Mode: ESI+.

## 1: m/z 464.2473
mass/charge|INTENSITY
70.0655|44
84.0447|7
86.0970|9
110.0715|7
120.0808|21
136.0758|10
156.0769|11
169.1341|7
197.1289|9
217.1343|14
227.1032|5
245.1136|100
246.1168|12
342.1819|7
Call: Small ions: 169.1341 C9H17N2O+, 86.0970 C5H12N+, 84.0447 C4H6NO+, 70.0655 C4H8N+. Formula: undetermined. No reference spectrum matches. It comes off at 5.0 min.

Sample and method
Species: Burkholderia
Instrument: impact
Strain: Burkholderia thailandensis E264
Time: 48 h
Medium: LB
Extract: solid-phase extraction
Project: Burkholderia trimethoprim LB
